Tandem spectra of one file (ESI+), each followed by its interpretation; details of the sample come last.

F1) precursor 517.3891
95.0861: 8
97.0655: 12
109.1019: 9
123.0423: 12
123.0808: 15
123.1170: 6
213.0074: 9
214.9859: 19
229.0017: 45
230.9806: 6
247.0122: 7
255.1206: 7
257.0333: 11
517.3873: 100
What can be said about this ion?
Low-mass fragments fit 109.1019 C8H13+, 97.0655 C6H9O+, 95.0861 C7H11+. RT 469 s.

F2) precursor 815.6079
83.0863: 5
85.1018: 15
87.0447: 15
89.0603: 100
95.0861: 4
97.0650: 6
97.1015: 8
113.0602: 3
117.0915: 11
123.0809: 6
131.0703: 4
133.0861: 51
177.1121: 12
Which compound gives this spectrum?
Ion formula probably C42H87O14+. This ion alone may not settle the call. RT 470 s.
Assigned peaks: m/z 83.0863 C6H11+; m/z 85.1018 C6H13+; m/z 87.0447 C4H7O2+; m/z 89.0603 C4H9O2+; m/z 95.0861 C7H11+; m/z 97.0650 C6H9O+; m/z 97.1015 C7H13+; m/z 117.0915 C6H13O2+; m/z 131.0703 C6H11O3+; m/z 133.0861 C6H13O3+; m/z 177.1121 C8H17O4+

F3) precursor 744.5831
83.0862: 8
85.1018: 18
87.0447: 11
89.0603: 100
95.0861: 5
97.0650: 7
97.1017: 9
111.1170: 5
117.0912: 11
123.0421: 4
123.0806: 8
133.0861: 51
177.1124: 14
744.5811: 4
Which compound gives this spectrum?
Tentatively CCCCCCCCCCCCCCCCOCCOCCOCCOCCOCCOCCOCCOCCOCCOCCOCCO or a related isomer (C38H78O12, [M+NH4]+). Class: Organooxygen compounds. RT 470 s.
Chance of each structure for C38H78O12 [M+NH4]+: CCCCCCCCCCCCCCCCOCCOCCOCCOCCOCCOCCOCCOCCOCCOCCOCCO: 61%; other: 39%
Assigned peaks: m/z 83.0862 C6H11+; m/z 85.1018 C6H13+; m/z 87.0447 C4H7O2+; m/z 89.0603 C4H9O2+; m/z 95.0861 C7H11+; m/z 97.0650 C6H9O+; m/z 97.1017 C7H13+; m/z 111.1170 C8H15+; m/z 117.0912 C6H13O2+; m/z 133.0861 C6H13O3+; m/z 177.1124 C8H17O4+; m/z 744.5811 C38H82NO12+ precursor

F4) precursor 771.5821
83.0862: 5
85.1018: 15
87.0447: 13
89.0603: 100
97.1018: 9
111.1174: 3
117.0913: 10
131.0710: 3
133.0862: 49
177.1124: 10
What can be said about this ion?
Ion formula probably C40H83O13+. RT 471 s.
Assigned peaks: m/z 83.0862 C6H11+; m/z 85.1018 C6H13+; m/z 87.0447 C4H7O2+; m/z 89.0603 C4H9O2+; m/z 97.1018 C7H13+; m/z 117.0913 C6H13O2+; m/z 133.0862 C6H13O3+; m/z 177.1124 C8H17O4+

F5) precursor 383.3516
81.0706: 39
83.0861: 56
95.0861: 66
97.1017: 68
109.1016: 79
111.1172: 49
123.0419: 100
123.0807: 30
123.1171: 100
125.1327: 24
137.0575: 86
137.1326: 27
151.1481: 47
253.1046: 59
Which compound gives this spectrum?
C24H47O3+; most likely C24H46O3 as [M+H]+. No structure assigned. RT 471 s.
Assigned peaks: m/z 81.0706 C6H9+; m/z 83.0861 C6H11+; m/z 95.0861 C7H11+; m/z 97.1017 C7H13+; m/z 109.1016 C8H13+; m/z 111.1172 C8H15+; m/z 125.1327 C9H17+; m/z 137.1326 C10H17+; m/z 151.1481 C11H19+

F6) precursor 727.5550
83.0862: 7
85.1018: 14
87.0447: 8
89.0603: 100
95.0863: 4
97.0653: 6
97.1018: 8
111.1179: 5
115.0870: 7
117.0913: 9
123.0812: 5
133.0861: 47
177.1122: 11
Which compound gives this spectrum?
C38H79O12+; most likely C38H78O12 as [M+H]+. No structure assigned. Class: Organooxygen compounds. RT 472 s.
Chance of each structure for C38H78O12 [M+H]+: CCCCCCCCCCCCOCCOCCOCCOCCOCCOCCOCCOCCOCCOCCOCCOCCCC: 6%; CCCCCCCCCCCCOCCOCCOCCOCC(C)OCC(C)OCC(C)OCC(C)OCCOCCOCCOCCO (in silico): 4%; CCCCCCCCCCCCOCCOCC(C)OCC(C)OCC(C)OCC(C)OCCOCCOCCOCCOCCOCCO (in silico): 3%; CCCCCCCCCCCCOCCOCCOCC(C)OCC(C)OCC(C)OCC(C)OCCOCCOCCOCCOCCO (in silico): 3%; other: 84%
Assigned peaks: m/z 83.0862 C6H11+; m/z 85.1018 C6H13+; m/z 87.0447 C4H7O2+; m/z 89.0603 C4H9O2+; m/z 97.0653 C6H9O+; m/z 97.1018 C7H13+; m/z 111.1179 C8H15+; m/z 117.0913 C6H13O2+; m/z 133.0861 C6H13O3+; m/z 177.1122 C8H17O4+

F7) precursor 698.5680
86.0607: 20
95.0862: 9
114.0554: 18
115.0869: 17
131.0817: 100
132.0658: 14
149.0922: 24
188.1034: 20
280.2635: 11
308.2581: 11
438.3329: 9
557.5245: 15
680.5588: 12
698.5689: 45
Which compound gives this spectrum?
Precursor loses H2O to 680.5588. Low-mass fragments fit 149.0922 C5H13N2O3+, 132.0658 C5H10NO3+, 131.0817 C5H11N2O2+, 115.0869 C5H11N2O+, 114.0554 C5H8NO2+, 95.0862 C7H11+, 86.0607 C4H8NO+. RT 472 s.

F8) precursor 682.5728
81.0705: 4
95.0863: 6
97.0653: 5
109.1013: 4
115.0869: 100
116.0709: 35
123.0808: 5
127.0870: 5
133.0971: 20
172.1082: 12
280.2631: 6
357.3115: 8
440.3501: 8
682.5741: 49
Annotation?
C39H76N3O6+; most likely C39H75N3O6 as [M+H]+. No structure assigned. Class: Carboxylic acids and derivatives. RT 473 s.
Chance of each structure for C39H75N3O6 [M+H]+: CC(C)CCCCCCCCCCCC(=O)OC(CCCCCCCCCCCC(C)C)CC(=O)NCC(=O)NC(CCCN)C(=O)O (in silico): 21%; other: 79%
Assigned peaks: m/z 81.0705 C6H9+; m/z 95.0863 C7H11+; m/z 97.0653 C6H9O+; m/z 109.1013 C8H13+; m/z 115.0869 C5H11N2O+; m/z 116.0709 C5H10NO2+; m/z 127.0870 C6H11N2O+; m/z 133.0971 C5H13N2O2+; m/z 172.1082 C7H14N3O2+; m/z 357.3115 C20H41N2O3+; m/z 440.3501 C24H46N3O4+; m/z 682.5741 C39H76N3O6+ precursor

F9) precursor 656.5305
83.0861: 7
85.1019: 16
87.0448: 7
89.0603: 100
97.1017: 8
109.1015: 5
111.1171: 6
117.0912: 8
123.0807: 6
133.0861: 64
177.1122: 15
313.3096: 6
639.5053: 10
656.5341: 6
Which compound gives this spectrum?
Tentatively CCCCCCCCCCCCCCCCOCCOCCOCCOCCOCCOCCOCCOCCOCCO or a related isomer (C34H70O10, [M+NH4]+). Class: Organooxygen compounds. RT 474 s.
Chance of each structure for C34H70O10 [M+NH4]+: CCCCCCCCCCCCCCCCOCCOCCOCCOCCOCCOCCOCCOCCOCCO: 66%; other: 34%
Assigned peaks: m/z 83.0861 C6H11+; m/z 85.1019 C6H13+; m/z 87.0448 C4H7O2+; m/z 97.1017 C7H13+; m/z 109.1015 C8H13+; m/z 111.1171 C8H15+; m/z 117.0912 C6H13O2+; m/z 639.5053 C34H71O10+; m/z 656.5341 C34H74NO10+ precursor

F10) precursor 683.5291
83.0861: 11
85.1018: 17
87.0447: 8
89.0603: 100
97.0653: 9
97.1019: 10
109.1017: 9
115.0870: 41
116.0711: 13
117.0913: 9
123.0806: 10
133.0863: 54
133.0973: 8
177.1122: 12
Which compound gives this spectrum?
Ion formula probably C36H75O11+. Class: Organooxygen compounds. RT 475 s.
Assigned peaks: m/z 83.0861 C6H11+; m/z 85.1018 C6H13+; m/z 87.0447 C4H7O2+; m/z 89.0603 C4H9O2+; m/z 97.0653 C6H9O+; m/z 97.1019 C7H13+; m/z 109.1017 C8H13+; m/z 133.0863 C6H13O3+; m/z 177.1122 C8H17O4+

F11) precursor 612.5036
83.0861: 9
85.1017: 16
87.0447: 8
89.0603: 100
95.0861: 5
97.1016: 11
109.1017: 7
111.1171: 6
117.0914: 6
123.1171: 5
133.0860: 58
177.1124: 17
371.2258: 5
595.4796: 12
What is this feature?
Tentatively CCCCCCCCCCCCCCCCOCCOCCOCCOCCOCCOCCOCCOCCO or a related isomer (C32H66O9, [M+NH4]+). Class: Organooxygen compounds. RT 476 s.
Chance of each structure for C32H66O9 [M+NH4]+: CCCCCCCCCCCCCCCCOCCOCCOCCOCCOCCOCCOCCOCCO: 53%; other: 47%
Assigned peaks: m/z 83.0861 C6H11+; m/z 85.1017 C6H13+; m/z 87.0447 C4H7O2+; m/z 95.0861 C7H11+; m/z 97.1016 C7H13+; m/z 109.1017 C8H13+; m/z 111.1171 C8H15+; m/z 117.0914 C6H13O2+; m/z 595.4796 C32H67O9+

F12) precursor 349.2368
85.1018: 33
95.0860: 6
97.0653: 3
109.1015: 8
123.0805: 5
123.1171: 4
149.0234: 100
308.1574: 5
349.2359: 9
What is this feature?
C21H33O4+; most likely C21H32O4 as [M+H]+. No structure assigned. RT 477 s.
Assigned peaks: m/z 85.1018 C6H13+; m/z 95.0860 C7H11+; m/z 109.1015 C8H13+; m/z 149.0234 C8H5O3+; m/z 349.2359 C21H33O4+ precursor

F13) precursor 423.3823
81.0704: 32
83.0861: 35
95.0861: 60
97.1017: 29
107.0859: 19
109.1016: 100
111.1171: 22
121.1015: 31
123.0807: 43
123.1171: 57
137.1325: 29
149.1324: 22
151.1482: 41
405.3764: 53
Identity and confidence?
C27H51O3+; most likely C27H50O3 as [M+H]+. No structure assigned. RT 477 s.
Assigned peaks: m/z 81.0704 C6H9+; m/z 83.0861 C6H11+; m/z 95.0861 C7H11+; m/z 97.1017 C7H13+; m/z 107.0859 C8H11+; m/z 109.1016 C8H13+; m/z 111.1171 C8H15+; m/z 137.1325 C10H17+; m/z 149.1324 C11H17+; m/z 151.1482 C11H19+

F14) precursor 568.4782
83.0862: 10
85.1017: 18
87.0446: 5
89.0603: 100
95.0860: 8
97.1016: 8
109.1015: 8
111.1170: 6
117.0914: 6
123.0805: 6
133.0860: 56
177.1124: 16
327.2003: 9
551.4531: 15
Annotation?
Tentatively CCCCCCCCCCCCCCCCOCCOCCOCCOCCOCCOCCOCCO or a related isomer (C30H62O8, [M+NH4]+). Class: Organooxygen compounds. RT 478 s.
Chance of each structure for C30H62O8 [M+NH4]+: CCCCCCCCCCCCCCCCOCCOCCOCCOCCOCCOCCOCCO: 68%; other: 32%
Assigned peaks: m/z 83.0862 C6H11+; m/z 85.1017 C6H13+; m/z 87.0446 C4H7O2+; m/z 95.0860 C7H11+; m/z 97.1016 C7H13+; m/z 109.1015 C8H13+; m/z 111.1170 C8H15+; m/z 117.0914 C6H13O2+; m/z 551.4531 C30H63O8+

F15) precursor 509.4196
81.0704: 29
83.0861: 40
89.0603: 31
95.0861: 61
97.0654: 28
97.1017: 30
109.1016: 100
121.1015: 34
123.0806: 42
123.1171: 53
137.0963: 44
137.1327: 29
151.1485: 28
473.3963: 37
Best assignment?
Ion formula probably C31H57O5+. RT 482 s.
Assigned peaks: m/z 81.0704 C6H9+; m/z 83.0861 C6H11+; m/z 95.0861 C7H11+; m/z 97.0654 C6H9O+; m/z 97.1017 C7H13+; m/z 109.1016 C8H13+; m/z 137.1327 C10H17+; m/z 151.1485 C11H19+

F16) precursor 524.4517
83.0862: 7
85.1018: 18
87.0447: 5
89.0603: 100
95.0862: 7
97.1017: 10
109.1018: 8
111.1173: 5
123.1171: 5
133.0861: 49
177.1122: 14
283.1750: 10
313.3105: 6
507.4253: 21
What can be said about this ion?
Tentatively CCCCCCCCCCCCCCCCOCCOCCOCCOCCOCCOCCO or a related isomer (C28H58O7, [M+NH4]+). Class: Organooxygen compounds. RT 483 s.
Chance of each structure for C28H58O7 [M+NH4]+: CCCCCCCCCCCCCCCCOCCOCCOCCOCCOCCOCCO: 55%; other: 45%
Assigned peaks: m/z 83.0862 C6H11+; m/z 85.1018 C6H13+; m/z 87.0447 C4H7O2+; m/z 95.0862 C7H11+; m/z 97.1017 C7H13+; m/z 109.1018 C8H13+; m/z 111.1173 C8H15+; m/z 283.1750 C12H27O7+; m/z 507.4253 C28H59O7+

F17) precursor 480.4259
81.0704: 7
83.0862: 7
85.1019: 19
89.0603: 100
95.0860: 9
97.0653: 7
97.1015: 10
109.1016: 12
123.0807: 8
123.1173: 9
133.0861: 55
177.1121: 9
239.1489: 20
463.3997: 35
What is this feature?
Tentatively 2-[2-[2-[2-(2-hexadecoxyethoxy)ethoxy]ethoxy]ethoxy]ethanol, CCCCCCCCCCCCCCCCOCCOCCOCCOCCOCCO or a related isomer (C26H54O6, [M+NH4]+). Class: Organooxygen compounds. RT 483 s.
Chance of each structure for C26H54O6 [M+NH4]+: 2-[2-[2-[2-(2-hexadecoxyethoxy)ethoxy]ethoxy]ethoxy]ethanol, CCCCCCCCCCCCCCCCOCCOCCOCCOCCOCCO: 34%; other: 66%
Assigned peaks: m/z 81.0704 C6H9+; m/z 83.0862 C6H11+; m/z 85.1019 C6H13+; m/z 95.0860 C7H11+; m/z 97.0653 C6H9O+; m/z 97.1015 C7H13+; m/z 109.1016 C8H13+; m/z 239.1489 C10H23O6+; m/z 463.3997 C26H55O6+

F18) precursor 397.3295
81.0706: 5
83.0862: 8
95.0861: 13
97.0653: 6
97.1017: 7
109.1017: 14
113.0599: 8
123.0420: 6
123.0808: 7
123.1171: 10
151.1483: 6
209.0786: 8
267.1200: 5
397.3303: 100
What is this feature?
Low-mass fragments fit 151.1483 C11H19+, 113.0599 C6H9O2+, 109.1017 C8H13+, 97.1017 C7H13+, 97.0653 C6H9O+, 95.0861 C7H11+, 83.0862 C6H11+, 81.0706 C6H9+. RT 485 s.

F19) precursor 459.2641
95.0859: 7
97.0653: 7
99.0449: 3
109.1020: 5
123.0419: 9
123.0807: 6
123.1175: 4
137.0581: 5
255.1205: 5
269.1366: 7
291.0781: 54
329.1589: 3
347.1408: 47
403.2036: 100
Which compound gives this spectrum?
Precursor loses C4H8 to 403.2036. Low-mass fragments fit 97.0653 C6H9O+, 95.0859 C7H11+. RT 485 s.

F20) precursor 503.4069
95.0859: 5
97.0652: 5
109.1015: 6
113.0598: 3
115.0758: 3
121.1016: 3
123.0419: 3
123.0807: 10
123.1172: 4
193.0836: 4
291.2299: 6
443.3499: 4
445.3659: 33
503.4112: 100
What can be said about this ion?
Ion formula probably C30H56NaO4+. RT 487 s.
Assigned peaks: m/z 95.0859 C7H11+; m/z 97.0652 C6H9O+; m/z 109.1015 C8H13+; m/z 113.0598 C6H9O2+; m/z 115.0758 C6H11O2+; m/z 193.0836 C9H14NaO3+; m/z 291.2299 C17H32NaO2+; m/z 443.3499 C27H48NaO3+; m/z 445.3659 C27H50NaO3+; m/z 503.4112 C30H56NaO4+ precursor

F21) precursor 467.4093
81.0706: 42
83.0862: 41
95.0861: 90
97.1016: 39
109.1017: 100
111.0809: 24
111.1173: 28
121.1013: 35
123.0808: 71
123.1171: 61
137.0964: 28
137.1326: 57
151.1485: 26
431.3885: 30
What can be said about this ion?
A weak lead: MG 26:2, C29H54O4, [M+H]+. RT 492 s.
Assigned peaks: m/z 81.0706 C6H9+; m/z 83.0862 C6H11+; m/z 95.0861 C7H11+; m/z 97.1016 C7H13+; m/z 109.1017 C8H13+; m/z 111.0809 C7H11O+; m/z 111.1173 C8H15+; m/z 137.1326 C10H17+; m/z 151.1485 C11H19+; m/z 431.3885 C29H51O2+

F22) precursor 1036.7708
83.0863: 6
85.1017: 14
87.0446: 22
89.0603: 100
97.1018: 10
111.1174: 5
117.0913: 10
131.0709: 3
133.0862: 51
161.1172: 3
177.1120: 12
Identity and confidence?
C52H110NO18+; most likely C52H106O18 as [M+NH4]+. No structure assigned. RT 495 s.
Chance of each structure for C52H106O18 [M+NH4]+: CCCCCCCCCCCCCCCCCCOCCOCCOCCOCCOCCOCCOCCOCCOCCOCCOCCOCCOCCOCCOCCOCCOCCO: 48%; other: 52%
Assigned peaks: m/z 83.0863 C6H11+; m/z 85.1017 C6H13+; m/z 87.0446 C4H7O2+; m/z 89.0603 C4H9O2+; m/z 97.1018 C7H13+; m/z 111.1174 C8H15+; m/z 117.0913 C6H13O2+; m/z 133.0862 C6H13O3+; m/z 177.1120 C8H17O4+

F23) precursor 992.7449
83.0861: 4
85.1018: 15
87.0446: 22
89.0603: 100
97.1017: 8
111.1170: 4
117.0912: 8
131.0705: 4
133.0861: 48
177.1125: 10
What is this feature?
Tentatively CCCCCCCCCCCCCCCCCCOCCOCCOCCOCCOCCOCCOCCOCCOCCOCCOCCOCCOCCOCCOCCOCCO or a related isomer (C50H102O17, [M+NH4]+). RT 495 s.
Chance of each structure for C50H102O17 [M+NH4]+: CCCCCCCCCCCCCCCCCCOCCOCCOCCOCCOCCOCCOCCOCCOCCOCCOCCOCCOCCOCCOCCOCCO: 53%; CC(C)CCCCCCCCCCCCCCCOCCOCCOCCOCCOCCOCCOCCOCCOCCOCCOCCOCCOCCOCCOCCOCCO: 4%; other: 43%
Assigned peaks: m/z 83.0861 C6H11+; m/z 85.1018 C6H13+; m/z 87.0446 C4H7O2+; m/z 89.0603 C4H9O2+; m/z 97.1017 C7H13+; m/z 117.0912 C6H13O2+; m/z 131.0705 C6H11O3+; m/z 133.0861 C6H13O3+; m/z 177.1125 C8H17O4+

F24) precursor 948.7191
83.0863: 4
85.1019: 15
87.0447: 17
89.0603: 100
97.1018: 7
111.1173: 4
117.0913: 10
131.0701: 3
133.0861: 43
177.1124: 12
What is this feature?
C48H102NO16+; most likely C48H98O16 as [M+NH4]+. No structure assigned. RT 497 s.
Chance of each structure for C48H98O16 [M+NH4]+: CCCCCCCCCCCCCCCCCCOCCOCCOCCOCCOCCOCCOCCOCCOCCOCCOCCOCCOCCOCCOCCO: 48%; other: 52%
Assigned peaks: m/z 83.0863 C6H11+; m/z 85.1019 C6H13+; m/z 87.0447 C4H7O2+; m/z 89.0603 C4H9O2+; m/z 97.1018 C7H13+; m/z 117.0913 C6H13O2+; m/z 133.0861 C6H13O3+; m/z 177.1124 C8H17O4+

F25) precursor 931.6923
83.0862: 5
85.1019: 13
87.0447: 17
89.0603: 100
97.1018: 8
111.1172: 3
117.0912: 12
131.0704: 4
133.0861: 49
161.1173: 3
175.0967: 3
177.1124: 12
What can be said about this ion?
Tentatively CCCCCCCCCCCCCCCCCCOCCOCCOCCOCCOCCOCCOCCOCCOCCOCCOCCOCCOCCOCCOCCO or a related isomer (C48H98O16, [M+H]+). RT 499 s.
Chance of each structure for C48H98O16 [M+H]+: CCCCCCCCCCCCCCCCCCOCCOCCOCCOCCOCCOCCOCCOCCOCCOCCOCCOCCOCCOCCOCCO: 39%; other: 61%
Assigned peaks: m/z 83.0862 C6H11+; m/z 85.1019 C6H13+; m/z 87.0447 C4H7O2+; m/z 89.0603 C4H9O2+; m/z 97.1018 C7H13+; m/z 117.0912 C6H13O2+; m/z 131.0704 C6H11O3+; m/z 133.0861 C6H13O3+; m/z 177.1124 C8H17O4+

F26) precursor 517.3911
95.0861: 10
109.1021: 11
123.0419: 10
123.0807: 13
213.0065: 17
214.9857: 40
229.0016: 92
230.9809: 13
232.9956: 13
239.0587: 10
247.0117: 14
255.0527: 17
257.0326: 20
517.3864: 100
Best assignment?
Low-mass fragments fit 109.1021 C8H13+, 95.0861 C7H11+. RT 500 s.

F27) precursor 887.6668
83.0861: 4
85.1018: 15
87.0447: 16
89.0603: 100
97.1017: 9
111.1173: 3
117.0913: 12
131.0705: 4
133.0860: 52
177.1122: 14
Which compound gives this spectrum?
Ion formula probably C46H95O15+. This ion alone may not settle the call. RT 501 s.
Assigned peaks: m/z 83.0861 C6H11+; m/z 85.1018 C6H13+; m/z 87.0447 C4H7O2+; m/z 89.0603 C4H9O2+; m/z 97.1017 C7H13+; m/z 117.0913 C6H13O2+; m/z 133.0860 C6H13O3+; m/z 177.1122 C8H17O4+

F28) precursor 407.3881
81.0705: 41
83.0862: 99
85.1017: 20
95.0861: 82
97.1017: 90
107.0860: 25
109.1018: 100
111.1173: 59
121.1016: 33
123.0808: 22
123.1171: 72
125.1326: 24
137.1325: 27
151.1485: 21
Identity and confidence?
Probably FA 27:2, C27H50O2, as [M+H]+. RT 501 s.
Assigned peaks: m/z 81.0705 C6H9+; m/z 83.0862 C6H11+; m/z 85.1017 C6H13+; m/z 95.0861 C7H11+; m/z 97.1017 C7H13+; m/z 107.0860 C8H11+; m/z 109.1018 C8H13+; m/z 111.1173 C8H15+; m/z 125.1326 C9H17+; m/z 137.1325 C10H17+; m/z 151.1485 C11H19+

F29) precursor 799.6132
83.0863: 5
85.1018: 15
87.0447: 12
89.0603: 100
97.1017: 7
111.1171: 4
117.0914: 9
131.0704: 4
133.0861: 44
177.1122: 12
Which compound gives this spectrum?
Ion formula probably C42H87O13+. RT 503 s.
Assigned peaks: m/z 83.0863 C6H11+; m/z 85.1018 C6H13+; m/z 87.0447 C4H7O2+; m/z 89.0603 C4H9O2+; m/z 97.1017 C7H13+; m/z 111.1171 C8H15+; m/z 117.0914 C6H13O2+; m/z 133.0861 C6H13O3+; m/z 177.1122 C8H17O4+

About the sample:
Acquired on: Q Exactive
Sample: method: C18 reverse phase, ESI positive, Q Exactive, microflow; run type: blank
Data set: 09182020 Mouse diet study microflow
Tags: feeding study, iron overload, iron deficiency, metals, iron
